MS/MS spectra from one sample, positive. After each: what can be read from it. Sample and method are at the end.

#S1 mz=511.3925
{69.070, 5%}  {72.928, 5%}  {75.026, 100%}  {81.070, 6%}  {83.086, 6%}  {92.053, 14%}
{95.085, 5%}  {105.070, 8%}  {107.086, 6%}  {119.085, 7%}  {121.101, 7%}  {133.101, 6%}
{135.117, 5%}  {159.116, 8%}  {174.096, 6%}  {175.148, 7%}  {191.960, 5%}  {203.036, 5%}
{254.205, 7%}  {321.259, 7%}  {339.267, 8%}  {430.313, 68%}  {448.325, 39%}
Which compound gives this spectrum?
Tentative composition C29H55N2O3S+. Class: Steroids and steroid derivatives. Confidence 0.66. Eluted at 413 s.
Fragment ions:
  m/z 448.325 C27H46NO2S+ loss of C2H9NO
  m/z 430.313 C27H44NOS+ loss of C2H11NO2
  m/z 175.148 C13H19+
  m/z 159.116 C12H15+
  m/z 135.117 C10H15+
  m/z 133.101 C10H13+
  m/z 121.101 C9H13+
  m/z 119.085 C9H11+
  m/z 107.086 C8H11+
  m/z 105.070 C8H9+
  m/z 95.085 C7H11+
  m/z 92.053 C3H10NS+
  m/z 83.086 C6H11+
  m/z 81.070 C6H9+
  m/z 75.026 C3H7S+
  m/z 69.070 C5H9+

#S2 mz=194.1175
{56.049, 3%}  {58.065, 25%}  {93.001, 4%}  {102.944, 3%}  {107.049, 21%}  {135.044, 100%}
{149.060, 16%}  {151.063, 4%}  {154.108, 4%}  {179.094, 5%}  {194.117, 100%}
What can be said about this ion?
[M]+ of C11H16NO2; best candidate, uncertain: (4-carboxyphenyl)methyl-trimethylazanium, C[N+](C)(C)Cc1ccc(C(=O)O)cc1. Confidence 0.56. Eluted at 418 s.
Fragment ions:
  m/z 194.117 C11H16NO2+ precursor
  m/z 149.060 C9H9O2+ loss of C2H7N
  m/z 135.044 C8H7O2+ loss of C3H9N
  m/z 107.049 C7H7O+ loss of C4H9NO
  m/z 58.065 C3H8N+
Candidates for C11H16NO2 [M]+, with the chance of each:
  (4-carboxyphenyl)methyl-trimethylazanium, C[N+](C)(C)Cc1ccc(C(=O)O)cc1 56%
  (3-carboxyphenyl)methyl-trimethylazanium, C[N+](C)(C)Cc1cccc(C(=O)O)c1 6%
  something else 38%

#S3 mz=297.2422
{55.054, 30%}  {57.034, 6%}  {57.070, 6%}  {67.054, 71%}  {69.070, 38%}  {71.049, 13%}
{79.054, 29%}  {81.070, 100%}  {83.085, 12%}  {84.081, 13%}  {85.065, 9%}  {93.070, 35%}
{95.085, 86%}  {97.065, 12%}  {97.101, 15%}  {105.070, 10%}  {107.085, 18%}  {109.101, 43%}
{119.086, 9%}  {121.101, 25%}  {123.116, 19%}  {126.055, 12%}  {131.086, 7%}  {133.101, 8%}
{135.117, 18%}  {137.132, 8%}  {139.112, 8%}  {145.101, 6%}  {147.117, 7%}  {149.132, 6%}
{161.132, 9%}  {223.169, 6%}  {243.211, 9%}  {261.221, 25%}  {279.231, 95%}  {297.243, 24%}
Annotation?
Neutral losses: H2O to 279.231, 2 H2O to 261.221. Low-mass fragments fit 149.132 C11H17+, 139.112 C9H15O+, 137.132 C10H17+, 135.117 C10H15+, 123.116 C9H15+, 121.101 C9H13+, 109.101 C8H13+, 107.085 C8H11+, 97.101 C7H13+, 97.065 C6H9O+, 95.085 C7H11+, 93.070 C7H9+, 85.065 C5H9O+, 84.081 C5H10N+, 83.085 C6H11+, 81.070 C6H9+, 79.054 C6H7+, 71.049 C4H7O+, 69.070 C5H9+, 67.054 C5H7+, 57.070 C4H9+, 57.034 C3H5O+, 55.054 C4H7+. Eluted at 415 s.

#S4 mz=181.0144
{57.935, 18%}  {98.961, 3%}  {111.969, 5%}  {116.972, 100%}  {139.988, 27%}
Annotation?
Likely inorganic or metal-containing ion. Confidence 0.80. Eluted at 432 s.

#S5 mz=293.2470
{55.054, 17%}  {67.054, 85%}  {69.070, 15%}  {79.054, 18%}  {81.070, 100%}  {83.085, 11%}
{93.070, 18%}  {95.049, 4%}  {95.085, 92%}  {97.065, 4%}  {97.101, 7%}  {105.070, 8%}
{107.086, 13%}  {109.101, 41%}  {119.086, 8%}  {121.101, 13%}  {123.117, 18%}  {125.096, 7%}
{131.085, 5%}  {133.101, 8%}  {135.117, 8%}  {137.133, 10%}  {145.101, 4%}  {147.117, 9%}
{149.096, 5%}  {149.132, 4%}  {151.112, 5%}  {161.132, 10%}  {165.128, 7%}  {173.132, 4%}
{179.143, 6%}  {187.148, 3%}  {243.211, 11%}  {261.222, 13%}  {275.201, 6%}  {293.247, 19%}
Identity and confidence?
A weak lead: FA 18:3 methyl ester, C19H32O2, [M+H]+. Confidence 0.59. Eluted at 428 s.
Fragment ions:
  m/z 293.247 C19H33O2+ precursor
  m/z 261.222 C18H29O+ loss of CH4O
  m/z 243.211 C18H27+ loss of CH6O2
  m/z 179.143 C12H19O+
  m/z 165.128 C11H17O+
  m/z 161.132 C12H17+
  m/z 151.112 C10H15O+
  m/z 149.132 C11H17+
  m/z 149.096 C10H13O+
  m/z 147.117 C11H15+
  m/z 137.133 C10H17+
  m/z 135.117 C10H15+
  m/z 133.101 C10H13+
  m/z 131.085 C10H11+
  m/z 125.096 C8H13O+
  m/z 123.117 C9H15+
  m/z 121.101 C9H13+
  m/z 119.086 C9H11+
  m/z 109.101 C8H13+
  m/z 107.086 C8H11+
  m/z 105.070 C8H9+
  m/z 97.101 C7H13+
  m/z 97.065 C6H9O+
  m/z 95.085 C7H11+
  m/z 95.049 C6H7O+
  m/z 93.070 C7H9+
  m/z 83.085 C6H11+
  m/z 81.070 C6H9+
  m/z 79.054 C6H7+
  m/z 69.070 C5H9+
  m/z 67.054 C5H7+
  m/z 55.054 C4H7+

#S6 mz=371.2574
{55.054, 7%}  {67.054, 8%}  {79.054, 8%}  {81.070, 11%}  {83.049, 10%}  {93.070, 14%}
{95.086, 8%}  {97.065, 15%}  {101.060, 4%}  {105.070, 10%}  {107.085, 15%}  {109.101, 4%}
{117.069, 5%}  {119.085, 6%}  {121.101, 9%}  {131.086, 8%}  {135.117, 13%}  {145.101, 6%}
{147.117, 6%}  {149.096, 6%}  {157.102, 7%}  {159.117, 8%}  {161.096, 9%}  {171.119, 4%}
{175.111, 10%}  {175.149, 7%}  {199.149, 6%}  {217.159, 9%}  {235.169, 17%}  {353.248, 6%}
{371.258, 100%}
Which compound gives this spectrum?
[M+H]+ of C24H34O3; best candidate, uncertain: 3-oxochola-4,6-dien-24-oate, CC(CCC(=O)O)C1CCC2C3C=CC4=CC(=O)CCC4(C)C3CCC12C. Class: Steroids and steroid derivatives. Confidence 0.55. Eluted at 421 s.
Fragment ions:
  m/z 371.258 C24H35O3+ precursor
  m/z 353.248 C24H33O2+ loss of H2O
  m/z 235.169 C15H23O2+
  m/z 217.159 C15H21O+
  m/z 199.149 C15H19+
  m/z 175.149 C13H19+
  m/z 175.111 C12H15O+
  m/z 161.096 C11H13O+
  m/z 159.117 C12H15+
  m/z 157.102 C12H13+
  m/z 149.096 C10H13O+
  m/z 147.117 C11H15+
  m/z 145.101 C11H13+
  m/z 135.117 C10H15+
  m/z 131.086 C10H11+
  m/z 121.101 C9H13+
  m/z 119.085 C9H11+
  m/z 117.069 C9H9+
  m/z 109.101 C8H13+
  m/z 107.085 C8H11+
  m/z 105.070 C8H9+
  m/z 101.060 C5H9O2+
  m/z 97.065 C6H9O+
  m/z 95.086 C7H11+
  m/z 93.070 C7H9+
  m/z 83.049 C5H7O+
  m/z 81.070 C6H9+
  m/z 79.054 C6H7+
  m/z 67.054 C5H7+
  m/z 55.054 C4H7+
Candidates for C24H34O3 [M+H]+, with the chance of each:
  3-oxochola-4,6-dien-24-oate, CC(CCC(=O)O)C1CCC2C3C=CC4=CC(=O)CCC4(C)C3CCC12C 55%
  C=CCC1CC2=CC(=O)CCC2(C)C2CCC3(C)C(CC(=O)O)CCC3C12 16%
  CC(CC(=O)O)C1CCC2C3C=CC4=CC(=O)CC(C)C4(C)C3CCC12C 12%
  CC(CCC(=O)O)C1CCC2C3C=CC4=CCCC(=O)C4(C)C3CCC12C 8%
  something else 9%

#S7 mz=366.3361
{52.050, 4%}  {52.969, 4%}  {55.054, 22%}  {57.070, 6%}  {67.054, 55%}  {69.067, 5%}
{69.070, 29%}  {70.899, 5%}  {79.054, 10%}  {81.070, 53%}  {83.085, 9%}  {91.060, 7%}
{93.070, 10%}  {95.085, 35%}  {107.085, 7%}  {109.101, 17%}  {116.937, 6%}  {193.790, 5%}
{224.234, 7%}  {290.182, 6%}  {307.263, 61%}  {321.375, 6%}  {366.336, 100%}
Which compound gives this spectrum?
A weak lead: FA 18:2 ester of choline, C23H44NO2, [M]+. Confidence 0.61. Eluted at 420 s.
Fragment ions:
  m/z 366.336 C23H44NO2+ precursor
  m/z 307.263 C20H35O2+ loss of C3H9N
  m/z 109.101 C8H13+
  m/z 107.085 C8H11+
  m/z 95.085 C7H11+
  m/z 93.070 C7H9+
  m/z 83.085 C6H11+
  m/z 81.070 C6H9+
  m/z 79.054 C6H7+
  m/z 69.070 C5H9+
  m/z 67.054 C5H7+
  m/z 57.070 C4H9+
  m/z 55.054 C4H7+

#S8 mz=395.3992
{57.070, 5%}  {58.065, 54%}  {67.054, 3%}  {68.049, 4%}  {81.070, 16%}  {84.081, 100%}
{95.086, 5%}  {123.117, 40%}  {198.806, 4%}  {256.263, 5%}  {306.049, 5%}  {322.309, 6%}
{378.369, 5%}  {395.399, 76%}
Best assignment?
Likely N-(2,2,6,6-tetramethylpiperidin-4-yl)hexadecanamide, CCCCCCCCCCCCCCCC(=O)NC1CC(C)(C)NC(C)(C)C1 or a close isomer (C25H50N2O, [M+H]+). Confidence 0.71. Eluted at 422 s.
Fragment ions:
  m/z 395.399 C25H51N2O+ precursor
  m/z 322.309 C21H40NO+ loss of C4H11N
  m/z 256.263 C16H34NO+
  m/z 123.117 C9H15+
  m/z 95.086 C7H11+
  m/z 84.081 C5H10N+
  m/z 81.070 C6H9+
  m/z 58.065 C3H8N+
  m/z 57.070 C4H9+
Candidates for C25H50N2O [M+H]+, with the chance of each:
  N-(2,2,6,6-tetramethylpiperidin-4-yl)hexadecanamide, CCCCCCCCCCCCCCCC(=O)NC1CC(C)(C)NC(C)(C)C1 71%
  something else 29%

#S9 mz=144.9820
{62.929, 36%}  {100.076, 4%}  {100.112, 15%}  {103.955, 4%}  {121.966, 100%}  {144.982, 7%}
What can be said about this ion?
Likely inorganic or metal-containing ion. A better scan would help confirm this. Confidence 0.78. Eluted at 425 s.

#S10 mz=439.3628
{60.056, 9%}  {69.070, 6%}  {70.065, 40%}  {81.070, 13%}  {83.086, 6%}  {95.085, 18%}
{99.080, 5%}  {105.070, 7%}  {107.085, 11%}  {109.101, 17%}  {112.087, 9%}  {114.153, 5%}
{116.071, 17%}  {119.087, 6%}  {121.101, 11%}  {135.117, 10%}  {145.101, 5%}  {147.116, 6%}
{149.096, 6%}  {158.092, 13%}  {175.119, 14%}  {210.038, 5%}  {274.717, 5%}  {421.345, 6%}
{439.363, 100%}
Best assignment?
Likely formula C24H46N4O3 ([M+H]+, ion C24H47N4O3+). Class: Carboxylic acids and derivatives. A better scan would help confirm this. Confidence 0.88. Eluted at 412 s.
Fragment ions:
  m/z 439.363 C24H47N4O3+ precursor
  m/z 175.119 C6H15N4O2+
  m/z 158.092 C6H12N3O2+
  m/z 149.096 C10H13O+
  m/z 147.116 C11H15+
  m/z 145.101 C11H13+
  m/z 135.117 C10H15+
  m/z 121.101 C9H13+
  m/z 116.071 C5H10NO2+
  m/z 112.087 C5H10N3+
  m/z 109.101 C8H13+
  m/z 107.085 C8H11+
  m/z 105.070 C8H9+
  m/z 99.080 C6H11O+
  m/z 95.085 C7H11+
  m/z 83.086 C6H11+
  m/z 81.070 C6H9+
  m/z 70.065 C4H8N+
  m/z 69.070 C5H9+

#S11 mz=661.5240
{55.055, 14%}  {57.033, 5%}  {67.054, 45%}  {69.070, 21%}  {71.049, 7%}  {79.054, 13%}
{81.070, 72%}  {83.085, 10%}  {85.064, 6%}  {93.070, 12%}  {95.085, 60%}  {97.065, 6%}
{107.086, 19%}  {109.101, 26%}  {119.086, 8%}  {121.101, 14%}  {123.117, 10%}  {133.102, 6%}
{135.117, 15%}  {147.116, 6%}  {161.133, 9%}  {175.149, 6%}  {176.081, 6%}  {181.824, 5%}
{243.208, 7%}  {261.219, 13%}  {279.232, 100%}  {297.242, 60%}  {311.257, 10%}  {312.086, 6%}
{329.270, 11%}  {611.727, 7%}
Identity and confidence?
Tentative composition C37H73O9+. Another ion of the same compound would help confirm this. Confidence 0.52. Eluted at 432 s.
Fragment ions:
  m/z 329.270 C19H37O4+
  m/z 311.257 C19H35O3+
  m/z 297.242 C18H33O3+
  m/z 279.232 C18H31O2+
  m/z 161.133 C12H17+
  m/z 147.116 C11H15+
  m/z 135.117 C10H15+
  m/z 133.102 C10H13+
  m/z 123.117 C9H15+
  m/z 121.101 C9H13+
  m/z 119.086 C9H11+
  m/z 109.101 C8H13+
  m/z 107.086 C8H11+
  m/z 97.065 C6H9O+
  m/z 95.085 C7H11+
  m/z 93.070 C7H9+
  m/z 85.064 C5H9O+
  m/z 83.085 C6H11+
  m/z 81.070 C6H9+
  m/z 79.054 C6H7+
  m/z 71.049 C4H7O+
  m/z 69.070 C5H9+
  m/z 67.054 C5H7+
  m/z 57.033 C3H5O+
  m/z 55.055 C4H7+

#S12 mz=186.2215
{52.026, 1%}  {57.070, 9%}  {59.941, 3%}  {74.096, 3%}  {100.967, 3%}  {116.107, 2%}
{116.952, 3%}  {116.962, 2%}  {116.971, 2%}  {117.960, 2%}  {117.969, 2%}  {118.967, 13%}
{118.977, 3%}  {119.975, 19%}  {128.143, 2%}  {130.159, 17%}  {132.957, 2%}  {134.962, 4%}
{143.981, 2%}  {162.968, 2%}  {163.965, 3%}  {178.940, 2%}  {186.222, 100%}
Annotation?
Ion formula C12H28N+; adduct and structure open. Eluted at 415 s.

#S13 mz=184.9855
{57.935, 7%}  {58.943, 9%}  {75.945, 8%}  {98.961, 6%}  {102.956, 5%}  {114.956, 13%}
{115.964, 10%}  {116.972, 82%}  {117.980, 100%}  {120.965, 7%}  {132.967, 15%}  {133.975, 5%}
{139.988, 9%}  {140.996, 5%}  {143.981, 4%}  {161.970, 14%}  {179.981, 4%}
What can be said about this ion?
Likely inorganic or metal-containing ion. Confidence 0.80. Eluted at 434 s.

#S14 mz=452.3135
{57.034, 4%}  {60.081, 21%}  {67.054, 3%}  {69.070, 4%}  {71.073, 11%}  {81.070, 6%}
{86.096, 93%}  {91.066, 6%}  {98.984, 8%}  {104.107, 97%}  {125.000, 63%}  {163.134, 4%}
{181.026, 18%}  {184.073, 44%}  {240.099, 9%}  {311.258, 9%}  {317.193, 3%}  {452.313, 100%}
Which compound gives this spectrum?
Likely formula C22H46NO6P ([M+H]+, ion C22H47NO6P+). Class: Glycerophospholipids. Confidence 0.98. Eluted at 423 s.
Fragment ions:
  m/z 452.313 C22H47NO6P+ precursor
  m/z 311.258 C19H35O3+
  m/z 240.099 C8H19NO5P+
  m/z 184.073 C5H15NO4P+
  m/z 181.026 C5H10O5P+
  m/z 163.134 C8H19O3+
  m/z 125.000 C2H6O4P+
  m/z 104.107 C5H14NO+
  m/z 98.984 H4O4P+
  m/z 86.096 C5H12N+
  m/z 81.070 C6H9+
  m/z 69.070 C5H9+
  m/z 60.081 C3H10N+
  m/z 57.034 C3H5O+

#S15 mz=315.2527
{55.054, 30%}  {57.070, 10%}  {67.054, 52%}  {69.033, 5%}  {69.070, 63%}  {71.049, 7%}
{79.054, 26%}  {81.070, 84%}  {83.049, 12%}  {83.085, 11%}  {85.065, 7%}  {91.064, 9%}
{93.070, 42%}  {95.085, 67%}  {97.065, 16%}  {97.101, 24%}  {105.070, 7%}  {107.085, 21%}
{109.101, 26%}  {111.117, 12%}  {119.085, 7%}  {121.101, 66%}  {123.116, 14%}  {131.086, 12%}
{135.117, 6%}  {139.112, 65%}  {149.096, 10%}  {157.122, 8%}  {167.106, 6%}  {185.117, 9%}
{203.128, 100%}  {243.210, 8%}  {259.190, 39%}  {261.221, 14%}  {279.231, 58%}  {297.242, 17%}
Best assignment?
A weak lead: FA 18:1;O2, C18H34O4, [M+H]+. Confidence 0.55. Eluted at 419 s.
Fragment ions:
  m/z 297.242 C18H33O3+ loss of H2O
  m/z 279.231 C18H31O2+ loss of 2 H2O
  m/z 261.221 C18H29O+ loss of 3 H2O
  m/z 259.190 C14H27O4+ loss of C4H8
  m/z 243.210 C18H27+ loss of H8O4
  m/z 203.128 C10H19O4+
  m/z 185.117 C10H17O3+
  m/z 167.106 C10H15O2+
  m/z 157.122 C9H17O2+
  m/z 149.096 C10H13O+
  m/z 139.112 C9H15O+
  m/z 135.117 C10H15+
  m/z 131.086 C10H11+
  m/z 123.116 C9H15+
  m/z 121.101 C9H13+
  m/z 119.085 C9H11+
  m/z 111.117 C8H15+
  m/z 109.101 C8H13+
  m/z 107.085 C8H11+
  m/z 105.070 C8H9+
  m/z 97.101 C7H13+
  m/z 97.065 C6H9O+
  m/z 95.085 C7H11+
  m/z 93.070 C7H9+
  m/z 85.065 C5H9O+
  m/z 83.085 C6H11+
  m/z 83.049 C5H7O+
  m/z 81.070 C6H9+
  m/z 79.054 C6H7+
  m/z 71.049 C4H7O+
  m/z 69.070 C5H9+
  m/z 69.033 C4H5O+
  m/z 67.054 C5H7+
  m/z 57.070 C4H9+
  m/z 55.054 C4H7+

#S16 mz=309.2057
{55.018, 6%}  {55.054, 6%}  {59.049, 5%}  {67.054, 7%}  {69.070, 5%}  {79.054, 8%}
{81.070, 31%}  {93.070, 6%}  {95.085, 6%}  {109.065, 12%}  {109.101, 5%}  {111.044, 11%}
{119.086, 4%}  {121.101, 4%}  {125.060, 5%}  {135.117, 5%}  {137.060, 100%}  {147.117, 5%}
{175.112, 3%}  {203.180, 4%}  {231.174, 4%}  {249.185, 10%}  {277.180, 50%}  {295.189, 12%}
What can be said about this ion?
Likely formula C18H28O4 ([M+H]+, ion C18H29O4+). Confidence 0.78. Eluted at 413 s.
Fragment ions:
  m/z 277.180 C17H25O3+ loss of CH4O
  m/z 249.185 C16H25O2+ loss of C2H4O2
  m/z 147.117 C11H15+
  m/z 137.060 C8H9O2+
  m/z 135.117 C10H15+
  m/z 125.060 C7H9O2+
  m/z 119.086 C9H11+
  m/z 111.044 C6H7O2+
  m/z 109.101 C8H13+
  m/z 109.065 C7H9O+
  m/z 95.085 C7H11+
  m/z 93.070 C7H9+
  m/z 81.070 C6H9+
  m/z 79.054 C6H7+
  m/z 69.070 C5H9+
  m/z 67.054 C5H7+
  m/z 59.049 C3H7O+
  m/z 55.054 C4H7+
  m/z 55.018 C3H3O+

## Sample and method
Source: Mus musculus
Acquired on: Q Exactive
Material: feces
Genotype: Baat knockout
Extract: 70% methanol
Data set: BAAT knockout mouse metabolome
